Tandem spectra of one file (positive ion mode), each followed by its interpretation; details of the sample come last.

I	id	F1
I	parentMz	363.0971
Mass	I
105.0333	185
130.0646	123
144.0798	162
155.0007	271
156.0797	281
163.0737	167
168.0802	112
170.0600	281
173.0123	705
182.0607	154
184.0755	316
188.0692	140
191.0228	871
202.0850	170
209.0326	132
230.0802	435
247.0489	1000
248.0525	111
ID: Fragments with one fitting formula: 144.0798 C10H10N+, 130.0646 C9H8N+. No confident formula. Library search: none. Observed at 0.5 min.

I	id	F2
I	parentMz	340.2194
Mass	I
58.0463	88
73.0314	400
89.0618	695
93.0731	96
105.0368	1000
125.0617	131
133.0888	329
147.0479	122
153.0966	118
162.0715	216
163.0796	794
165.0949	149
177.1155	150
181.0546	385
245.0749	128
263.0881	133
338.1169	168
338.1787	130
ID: No confident formula. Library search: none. Observed at 3.5 min.

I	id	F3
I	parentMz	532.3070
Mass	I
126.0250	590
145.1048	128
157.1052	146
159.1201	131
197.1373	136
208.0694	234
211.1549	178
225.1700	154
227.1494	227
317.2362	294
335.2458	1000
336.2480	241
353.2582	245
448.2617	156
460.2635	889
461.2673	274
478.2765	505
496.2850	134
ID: Mass differences fit 2 H2O to 496.2850, 3 H2O to 478.2765. No confident formula. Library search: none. Observed at 3.6 min.

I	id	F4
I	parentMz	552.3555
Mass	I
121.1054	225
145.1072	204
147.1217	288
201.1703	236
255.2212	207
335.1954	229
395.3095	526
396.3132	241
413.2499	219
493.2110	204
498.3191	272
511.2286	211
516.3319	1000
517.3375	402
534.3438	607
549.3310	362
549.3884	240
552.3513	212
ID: Mass differences fit H2O to 534.3438, 2 H2O to 516.3319. No confident formula. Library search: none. Observed at 5.2 min.

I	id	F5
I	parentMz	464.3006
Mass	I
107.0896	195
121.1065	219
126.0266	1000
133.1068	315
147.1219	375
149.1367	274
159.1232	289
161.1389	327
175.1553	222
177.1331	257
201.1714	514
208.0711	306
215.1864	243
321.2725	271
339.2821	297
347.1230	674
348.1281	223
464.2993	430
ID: Fragments with one fitting formula: 161.1389 C6H17N4O+, 159.1232 C6H15N4O+. No confident formula. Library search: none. Observed at 5.3 min.

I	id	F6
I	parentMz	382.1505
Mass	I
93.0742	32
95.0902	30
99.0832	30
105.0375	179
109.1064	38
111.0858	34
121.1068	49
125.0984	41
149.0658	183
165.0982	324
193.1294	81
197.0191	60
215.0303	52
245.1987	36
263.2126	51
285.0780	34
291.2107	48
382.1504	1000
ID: Best ion formula, uncertain: C18H24NO8+. This spectrum alone may not be enough to confirm it. Observed at 6.1 min.

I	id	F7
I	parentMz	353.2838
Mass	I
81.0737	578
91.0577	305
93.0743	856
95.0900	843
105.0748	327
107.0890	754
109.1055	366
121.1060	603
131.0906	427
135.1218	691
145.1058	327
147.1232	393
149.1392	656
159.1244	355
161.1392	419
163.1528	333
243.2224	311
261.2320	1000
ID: Fragments with one fitting formula: 149.1392 C5H17N4O+, 147.1232 C5H15N4O+. No confident formula. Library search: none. Observed at 6.2 min.

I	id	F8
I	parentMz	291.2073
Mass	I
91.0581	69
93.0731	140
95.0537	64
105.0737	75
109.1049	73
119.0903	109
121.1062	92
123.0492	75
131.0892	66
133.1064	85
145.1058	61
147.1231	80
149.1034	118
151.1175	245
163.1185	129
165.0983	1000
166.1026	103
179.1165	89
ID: Best ion formula, uncertain: C17H27N2O2+. Much of the strong signal is not assigned to this ion. Observed at 6.5 min.

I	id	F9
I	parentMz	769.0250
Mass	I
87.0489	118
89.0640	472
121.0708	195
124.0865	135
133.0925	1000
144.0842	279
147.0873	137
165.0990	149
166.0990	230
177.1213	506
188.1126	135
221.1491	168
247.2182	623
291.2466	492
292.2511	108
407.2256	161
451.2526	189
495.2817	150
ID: Fragments with one fitting formula: 124.0865 C6H10N3+. No confident formula. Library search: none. Observed at 6.9 min.

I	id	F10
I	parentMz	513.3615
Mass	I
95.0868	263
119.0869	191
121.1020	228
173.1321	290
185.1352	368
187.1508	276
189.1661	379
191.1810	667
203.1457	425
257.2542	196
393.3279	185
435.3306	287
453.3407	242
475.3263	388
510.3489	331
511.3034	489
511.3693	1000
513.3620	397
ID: Mass differences fit C2H4O2 to 453.3407. Fragments with one fitting formula: 173.1321 C13H17+, 121.1020 C9H13+. No confident formula. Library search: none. Observed at 8.4 min.

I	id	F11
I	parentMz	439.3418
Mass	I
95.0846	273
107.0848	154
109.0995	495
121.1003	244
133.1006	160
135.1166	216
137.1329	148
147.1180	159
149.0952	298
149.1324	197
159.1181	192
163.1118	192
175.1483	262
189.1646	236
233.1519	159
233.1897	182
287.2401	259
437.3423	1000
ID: Fragments with one fitting formula: 149.1324 C11H17+, 137.1329 C10H17+, 135.1166 C10H15+, 133.1006 C10H13+, 121.1003 C9H13+, 107.0848 C8H11+. No confident formula. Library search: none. Observed at 9.1 min.

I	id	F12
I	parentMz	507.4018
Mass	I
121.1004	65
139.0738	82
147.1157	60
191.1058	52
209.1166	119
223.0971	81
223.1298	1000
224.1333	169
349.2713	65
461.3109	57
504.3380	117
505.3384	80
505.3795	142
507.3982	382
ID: Likely formula C29H56O5 ([M+Na]+, ion C29H56NaO5+). (p = 0.82). Observed at 9.4 min.
Assigned peaks: 507.3982: C29H56NaO5+ precursor; 349.2713: C20H38NaO3+; 223.1298: C11H20NaO3+; 209.1166: C12H17O3+; 191.1058: C12H15O2+; 147.1157: C11H15+; 139.0738: C6H12NaO2+; 121.1004: C9H13+

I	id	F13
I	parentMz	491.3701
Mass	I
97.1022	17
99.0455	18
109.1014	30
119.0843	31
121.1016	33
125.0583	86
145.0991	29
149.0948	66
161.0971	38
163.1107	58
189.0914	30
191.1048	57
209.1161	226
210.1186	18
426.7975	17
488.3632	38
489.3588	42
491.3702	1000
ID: Fragments with one fitting formula: 121.1016 C9H13+, 109.1014 C8H13+. No confident formula. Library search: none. Observed at 9.5 min.

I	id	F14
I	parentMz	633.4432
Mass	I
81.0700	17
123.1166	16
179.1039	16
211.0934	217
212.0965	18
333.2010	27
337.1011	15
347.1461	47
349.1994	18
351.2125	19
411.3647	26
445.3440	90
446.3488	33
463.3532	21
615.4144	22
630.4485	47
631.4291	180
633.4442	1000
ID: Fragments with one fitting formula: 123.1166 C9H15+, 81.0700 C6H9+. No confident formula. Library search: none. Observed at 9.7 min.

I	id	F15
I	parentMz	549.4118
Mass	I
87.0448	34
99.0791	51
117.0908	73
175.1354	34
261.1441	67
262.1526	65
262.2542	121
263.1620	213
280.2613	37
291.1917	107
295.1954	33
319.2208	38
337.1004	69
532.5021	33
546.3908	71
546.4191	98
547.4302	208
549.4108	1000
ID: Fragments with one fitting formula: 87.0448 C4H7O2+. No confident formula. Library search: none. Observed at 10.1 min.

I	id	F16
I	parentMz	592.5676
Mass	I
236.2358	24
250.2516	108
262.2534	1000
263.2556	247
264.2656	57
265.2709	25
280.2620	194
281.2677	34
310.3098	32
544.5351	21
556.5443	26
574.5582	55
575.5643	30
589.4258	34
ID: Tentatively the lipid Cer 38:2;O2 (C38H73NO3, [M+H]+). (p = 0.69). Observed at 11.6 min.
Assigned peaks: 574.5582: C38H72NO2+ (H2O lost); 280.2620: C18H34NO+; 262.2534: C18H32N+; 250.2516: C17H32N+

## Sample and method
Organism or sample type: Homo sapiens
Mass spectrometer: maXis
Preparation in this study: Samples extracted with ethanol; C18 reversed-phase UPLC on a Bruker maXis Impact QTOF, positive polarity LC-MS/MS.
Method: C18 RP-UPLC maXis Impact positive mode
Clinical group: healthy late preterm infant
Material: feces
Keywords: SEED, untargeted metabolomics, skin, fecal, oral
